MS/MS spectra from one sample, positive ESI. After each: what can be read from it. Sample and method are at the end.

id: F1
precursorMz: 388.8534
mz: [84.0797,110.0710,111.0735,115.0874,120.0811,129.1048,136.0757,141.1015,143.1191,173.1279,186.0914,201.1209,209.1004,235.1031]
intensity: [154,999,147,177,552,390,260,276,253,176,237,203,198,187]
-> Low-mass fragments fit 120.0811 C8H10N+, 115.0874 C5H11N2O+, 84.0797 C5H10N+. Often a marker: 120.0811 (phenylalanine immonium), 84.0797 (lysine or pipecolate immonium); isomers are possible. No formula scored well. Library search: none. RT 3.1 min.

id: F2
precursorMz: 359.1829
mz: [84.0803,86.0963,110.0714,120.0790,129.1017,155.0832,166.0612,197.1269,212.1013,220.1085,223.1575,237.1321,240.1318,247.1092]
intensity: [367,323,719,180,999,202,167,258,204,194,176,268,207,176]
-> Low-mass fragments fit 86.0963 C5H12N+, 84.0803 C5H10N+. Often a marker: 86.0963 (leucine or isoleucine immonium), 84.0803 (lysine or pipecolate immonium); isomers are possible. No formula scored well. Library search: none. RT 3.0 min.

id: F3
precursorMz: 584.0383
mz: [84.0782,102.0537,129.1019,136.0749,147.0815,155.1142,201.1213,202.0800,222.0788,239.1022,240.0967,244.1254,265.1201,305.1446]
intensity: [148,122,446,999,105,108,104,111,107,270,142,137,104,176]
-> Low-mass fragments fit 102.0537 C4H8NO2+. No formula scored well. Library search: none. RT 3.4 min.

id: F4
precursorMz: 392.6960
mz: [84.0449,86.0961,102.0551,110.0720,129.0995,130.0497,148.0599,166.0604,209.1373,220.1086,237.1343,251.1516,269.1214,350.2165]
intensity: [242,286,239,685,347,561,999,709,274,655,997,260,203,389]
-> Low-mass fragments fit 102.0551 C4H8NO2+, 86.0961 C5H12N+, 84.0449 C4H6NO+. Often a marker: 86.0961 (leucine or isoleucine immonium), 84.0449 (glutamate or glutamine fragment); isomers are possible. No formula scored well. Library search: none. RT 2.8 min.

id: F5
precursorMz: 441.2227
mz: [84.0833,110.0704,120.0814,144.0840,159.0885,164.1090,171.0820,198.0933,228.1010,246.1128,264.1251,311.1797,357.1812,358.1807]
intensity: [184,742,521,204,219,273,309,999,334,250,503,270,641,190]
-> No formula scored well. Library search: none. RT 3.4 min.

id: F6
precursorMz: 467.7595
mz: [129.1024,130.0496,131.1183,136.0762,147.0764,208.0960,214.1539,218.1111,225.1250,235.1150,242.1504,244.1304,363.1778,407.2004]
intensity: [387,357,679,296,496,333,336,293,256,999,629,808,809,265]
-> No formula scored well. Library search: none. RT 2.8 min.

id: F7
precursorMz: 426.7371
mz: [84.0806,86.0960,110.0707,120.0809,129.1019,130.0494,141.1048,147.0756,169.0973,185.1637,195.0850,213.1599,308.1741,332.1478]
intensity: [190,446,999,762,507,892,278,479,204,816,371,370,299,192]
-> Low-mass fragments fit 86.0960 C5H12N+, 84.0806 C5H10N+. Often a marker: 86.0960 (leucine or isoleucine immonium), 84.0806 (lysine or pipecolate immonium); isomers are possible. No formula scored well. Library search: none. RT 3.4 min.

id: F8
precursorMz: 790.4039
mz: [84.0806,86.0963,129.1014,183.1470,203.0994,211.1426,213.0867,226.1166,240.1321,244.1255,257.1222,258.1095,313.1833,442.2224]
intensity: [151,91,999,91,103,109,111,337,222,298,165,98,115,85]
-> Low-mass fragments fit 86.0963 C5H12N+, 84.0806 C5H10N+. Often a marker: 84.0806 (lysine or pipecolate immonium); isomers are possible. No formula scored well. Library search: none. RT 3.4 min.

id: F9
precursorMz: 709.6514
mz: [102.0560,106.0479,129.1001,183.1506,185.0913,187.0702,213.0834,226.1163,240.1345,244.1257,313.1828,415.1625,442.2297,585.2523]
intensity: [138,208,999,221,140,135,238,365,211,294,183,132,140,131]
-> Low-mass fragments fit 102.0560 C4H8NO2+. No formula scored well. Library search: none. RT 3.4 min.

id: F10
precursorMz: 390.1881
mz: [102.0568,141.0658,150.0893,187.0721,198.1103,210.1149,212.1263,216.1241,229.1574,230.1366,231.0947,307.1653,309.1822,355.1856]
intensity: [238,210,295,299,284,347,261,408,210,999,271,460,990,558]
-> Ion C16H28N3O8+, likely [M+H]+ of C16H27N3O8; structure open. This scan alone may not settle the call. (p = 0.80). RT 2.6 min.

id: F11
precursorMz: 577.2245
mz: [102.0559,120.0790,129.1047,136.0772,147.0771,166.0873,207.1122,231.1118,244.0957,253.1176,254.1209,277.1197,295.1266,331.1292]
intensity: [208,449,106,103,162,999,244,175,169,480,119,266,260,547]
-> Mass differences fit C12H20O10 to 253.1176. Low-mass fragments fit 102.0559 C4H8NO2+. No formula scored well. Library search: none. RT 2.7 min.

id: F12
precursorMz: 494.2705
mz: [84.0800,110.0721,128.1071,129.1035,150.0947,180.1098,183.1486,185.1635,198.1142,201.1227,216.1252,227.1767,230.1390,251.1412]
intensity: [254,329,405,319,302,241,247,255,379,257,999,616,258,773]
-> Low-mass fragments fit 84.0800 C5H10N+. Often a marker: 84.0800 (lysine or pipecolate immonium); isomers are possible. No formula scored well. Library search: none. RT 3.1 min.

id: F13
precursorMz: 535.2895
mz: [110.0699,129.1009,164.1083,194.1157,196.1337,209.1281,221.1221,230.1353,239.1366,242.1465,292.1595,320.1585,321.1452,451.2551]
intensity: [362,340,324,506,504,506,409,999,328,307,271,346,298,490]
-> Ion C25H39N6O7+, likely [M+H]+ of C25H38N6O7; structure open. This scan alone may not settle the call. (p = 0.73). RT 3.4 min.
Candidates for C25H38N6O7 [M+H]+, with the chance of each: CCC(C)C(NC(=O)C(Cc1ccccc1)NC(=O)C(CCC(N)=O)NC(=O)C(N)CCC(N)=O)C(=O)O (in silico) (0.05) | CC(C)CC(NC(=O)C(Cc1ccccc1)NC(=O)C(CCC(N)=O)NC(=O)C(N)CCC(N)=O)C(=O)O (in silico) (0.05) | something else (0.90)

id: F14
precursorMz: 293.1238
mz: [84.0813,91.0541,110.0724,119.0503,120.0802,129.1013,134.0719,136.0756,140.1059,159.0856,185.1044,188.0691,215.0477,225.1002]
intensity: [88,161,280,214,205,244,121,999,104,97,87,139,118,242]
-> Low-mass fragments fit 84.0813 C5H10N+. Formula candidates: C13H17N4O4+ (score 0.30, explains 84%). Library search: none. RT 2.9 min.

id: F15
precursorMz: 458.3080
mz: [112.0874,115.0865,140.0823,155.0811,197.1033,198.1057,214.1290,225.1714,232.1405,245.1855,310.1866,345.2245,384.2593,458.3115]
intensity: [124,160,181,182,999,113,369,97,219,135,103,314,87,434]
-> Ion C20H40N7O5+, likely [M+H]+ of C20H39N7O5; structure open. (p = 0.82). RT 3.0 min.

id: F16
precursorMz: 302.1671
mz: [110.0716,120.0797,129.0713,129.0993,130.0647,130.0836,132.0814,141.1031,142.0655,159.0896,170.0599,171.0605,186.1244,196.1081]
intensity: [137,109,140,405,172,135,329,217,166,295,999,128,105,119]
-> Low-mass fragments fit 142.0655 C10H8N+. No formula scored well. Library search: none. RT 2.7 min.

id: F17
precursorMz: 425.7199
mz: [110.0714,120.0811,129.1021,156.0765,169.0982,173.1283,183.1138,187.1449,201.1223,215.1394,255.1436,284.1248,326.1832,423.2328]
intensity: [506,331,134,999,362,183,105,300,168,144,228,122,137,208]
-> Low-mass fragments fit 120.0811 C8H10N+. Often a marker: 120.0811 (phenylalanine immonium); isomers are possible. No formula scored well. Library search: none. RT 3.3 min.

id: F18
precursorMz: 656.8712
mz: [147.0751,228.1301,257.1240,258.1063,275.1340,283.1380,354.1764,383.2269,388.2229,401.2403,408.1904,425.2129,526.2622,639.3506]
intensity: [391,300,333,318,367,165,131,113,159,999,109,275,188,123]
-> Low-mass fragments fit 147.0751 C5H11N2O3+. No formula scored well. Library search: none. RT 3.0 min.

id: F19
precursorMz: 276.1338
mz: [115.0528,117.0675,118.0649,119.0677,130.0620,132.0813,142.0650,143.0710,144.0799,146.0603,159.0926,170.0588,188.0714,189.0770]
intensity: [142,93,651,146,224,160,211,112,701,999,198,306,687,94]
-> Tentatively Alanyl-tryptophan, CC(N)C(=O)NC(Cc1c[nH]c2ccccc12)C(=O)O or a related isomer (C14H17N3O3, [M+H]+). Likely class: Carboxylic acids and derivatives. (p = 0.68). RT 2.9 min.
Candidates for C14H17N3O3 [M+H]+, with the chance of each: Alanyl-tryptophan, CC(N)C(=O)NC(Cc1c[nH]c2ccccc12)C(=O)O (0.68) | something else (0.32)

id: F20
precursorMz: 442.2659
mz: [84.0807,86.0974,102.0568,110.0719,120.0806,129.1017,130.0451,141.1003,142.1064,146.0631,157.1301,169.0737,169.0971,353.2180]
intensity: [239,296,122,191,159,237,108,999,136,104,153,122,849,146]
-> Best ion formula, uncertain: C20H36N5O6+. This ion alone may not settle the call. (p = 0.75). RT 2.8 min.

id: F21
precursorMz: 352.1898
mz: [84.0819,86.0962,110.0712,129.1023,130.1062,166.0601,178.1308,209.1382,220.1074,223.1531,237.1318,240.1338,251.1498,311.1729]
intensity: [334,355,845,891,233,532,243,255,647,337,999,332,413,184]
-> Best ion formula, uncertain: C17H26N3O5+. The call may need more than this one scan. (p = 0.67). RT 2.9 min.

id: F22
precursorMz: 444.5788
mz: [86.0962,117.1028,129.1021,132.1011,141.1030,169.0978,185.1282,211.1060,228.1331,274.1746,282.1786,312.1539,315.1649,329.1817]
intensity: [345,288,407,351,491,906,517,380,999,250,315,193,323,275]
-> Low-mass fragments fit 117.1028 C5H13N2O+, 86.0962 C5H12N+. Often a marker: 86.0962 (leucine or isoleucine immonium); isomers are possible. No formula scored well. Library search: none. RT 2.8 min.

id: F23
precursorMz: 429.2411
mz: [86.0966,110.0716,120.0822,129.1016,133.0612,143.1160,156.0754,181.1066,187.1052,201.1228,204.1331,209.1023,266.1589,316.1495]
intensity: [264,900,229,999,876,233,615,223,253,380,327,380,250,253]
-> Low-mass fragments fit 86.0966 C5H12N+. No formula scored well. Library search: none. RT 3.2 min.

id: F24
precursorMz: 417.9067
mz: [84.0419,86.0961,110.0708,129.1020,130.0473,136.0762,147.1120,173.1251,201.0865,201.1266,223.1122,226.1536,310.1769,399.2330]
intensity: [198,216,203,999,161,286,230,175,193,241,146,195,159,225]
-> Low-mass fragments fit 86.0961 C5H12N+. Often a marker: 86.0961 (leucine or isoleucine immonium); isomers are possible. No formula scored well. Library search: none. RT 2.9 min.

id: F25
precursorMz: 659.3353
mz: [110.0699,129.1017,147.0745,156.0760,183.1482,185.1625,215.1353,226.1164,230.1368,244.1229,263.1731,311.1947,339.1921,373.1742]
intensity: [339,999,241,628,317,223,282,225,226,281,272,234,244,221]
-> No formula scored well. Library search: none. RT 3.4 min.

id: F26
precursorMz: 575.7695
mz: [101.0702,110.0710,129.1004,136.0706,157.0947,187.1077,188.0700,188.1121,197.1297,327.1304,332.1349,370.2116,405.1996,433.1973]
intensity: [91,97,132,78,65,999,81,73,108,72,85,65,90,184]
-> Low-mass fragments fit 101.0702 C4H9N2O+. No formula scored well. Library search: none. RT 2.9 min.

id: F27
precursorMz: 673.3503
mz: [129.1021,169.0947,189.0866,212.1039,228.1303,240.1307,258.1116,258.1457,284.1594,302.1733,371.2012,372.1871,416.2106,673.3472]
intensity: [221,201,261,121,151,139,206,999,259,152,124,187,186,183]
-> Ion C28H49N8O11+, likely [M+H]+ of C28H48N8O11; structure open. This scan alone may not settle the call. (p = 0.73). RT 2.9 min.

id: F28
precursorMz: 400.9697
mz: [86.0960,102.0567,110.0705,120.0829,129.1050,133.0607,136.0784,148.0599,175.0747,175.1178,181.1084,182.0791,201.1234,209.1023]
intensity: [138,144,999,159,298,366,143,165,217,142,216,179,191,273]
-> Low-mass fragments fit 102.0567 C4H8NO2+, 86.0960 C5H12N+. No formula scored well. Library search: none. RT 3.1 min.

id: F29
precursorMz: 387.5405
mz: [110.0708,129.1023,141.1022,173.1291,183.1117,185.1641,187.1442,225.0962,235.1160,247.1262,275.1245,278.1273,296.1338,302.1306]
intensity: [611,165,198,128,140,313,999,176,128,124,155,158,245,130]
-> No formula scored well. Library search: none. RT 3.0 min.

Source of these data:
Organism: Mus musculus
Acquired on: maXis
Material: stomach
Health: healthy
Treatment: vehicle gavage
Extract: methanol-water (7:3)
Background: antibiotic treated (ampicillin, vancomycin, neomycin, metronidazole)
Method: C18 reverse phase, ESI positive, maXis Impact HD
Data set: Antibiotic Mice All Tissue
